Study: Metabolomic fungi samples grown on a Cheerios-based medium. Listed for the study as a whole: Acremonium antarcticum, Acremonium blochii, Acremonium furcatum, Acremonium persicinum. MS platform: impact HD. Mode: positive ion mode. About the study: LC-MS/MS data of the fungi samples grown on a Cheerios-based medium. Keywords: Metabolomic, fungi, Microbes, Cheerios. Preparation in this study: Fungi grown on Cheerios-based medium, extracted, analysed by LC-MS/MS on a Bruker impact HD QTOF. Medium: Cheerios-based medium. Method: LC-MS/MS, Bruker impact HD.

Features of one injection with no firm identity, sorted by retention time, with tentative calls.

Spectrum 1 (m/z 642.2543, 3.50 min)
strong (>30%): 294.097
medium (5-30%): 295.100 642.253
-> Ranked ion formulas (unconfirmed): C31H41NNaO12+, score 0.11.

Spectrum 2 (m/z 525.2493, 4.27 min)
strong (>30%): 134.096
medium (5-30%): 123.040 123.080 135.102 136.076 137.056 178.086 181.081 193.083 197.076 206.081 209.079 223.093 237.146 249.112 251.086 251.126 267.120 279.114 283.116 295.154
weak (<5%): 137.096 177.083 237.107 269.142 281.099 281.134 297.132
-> Likely formula C31H32N4O4 ([M+H]+, ion C31H33N4O4+). Class: Carboxylic acids and derivatives.
Chance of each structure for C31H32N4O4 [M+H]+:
- Miyakamide B1, CC(=O)NC(Cc1ccc(O)cc1)C(=O)N(C)C(Cc1ccccc1)C(=O)NC=Cc1c[nH]c2ccccc12 0.39
- CC(=O)NC(Cc1ccc(O)cc1)C(=O)N(C)C(Cc1ccccc1)C(=O)NC=CC1C=Nc2ccccc21 0.11
- not listed 0.50
Peaks:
- 297.132: C16H17N4O2+
- 281.134: C22H17+
- 251.086: C20H11+
- 206.081: C11H12NO3+
- 178.086: C10H12NO2+
- 137.096: C9H13O+
- 136.076: C8H10NO+
- 134.096: C9H12N+

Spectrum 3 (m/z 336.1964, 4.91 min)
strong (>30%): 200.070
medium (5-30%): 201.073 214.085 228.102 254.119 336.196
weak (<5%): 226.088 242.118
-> [M+H]+ of C22H25NO2; best candidate, uncertain: CC=CC1Oc2c(-c3ccccc3)c[nH]c(=O)c2C2C(C)CCCC12.
Chance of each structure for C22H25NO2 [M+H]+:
- CC=CC1Oc2c(-c3ccccc3)c[nH]c(=O)c2C2C(C)CCCC12 0.58
- CC1CCCC2C=CC(C)C3(C(=O)NC=C(c4ccccc4)C3=O)C12 0.03
- not listed 0.39
Peaks:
- 336.196: C22H26NO2+ (precursor)
- 242.118: C15H16NO2+ (C7H10 lost)
- 228.102: C14H14NO2+
- 214.085: C13H12NO2+
- 200.070: C12H10NO2+

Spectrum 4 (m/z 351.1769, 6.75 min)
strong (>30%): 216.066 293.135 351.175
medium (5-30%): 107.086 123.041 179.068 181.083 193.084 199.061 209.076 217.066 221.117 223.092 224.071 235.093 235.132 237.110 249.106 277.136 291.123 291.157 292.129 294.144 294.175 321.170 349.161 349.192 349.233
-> Tentative composition C17H28NaO6+. The call may need more than this one scan.
Peaks:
- 351.175: C17H28NaO6+ (precursor)
- 293.135: C14H22NaO5+ (C3H6O lost)
- 291.157: C15H24NaO4+ (C2H4O2 lost)
- 235.093: C11H16NaO4+
- 221.117: C13H17O3+
- 199.061: C9H11O5+
- 107.086: C8H11+
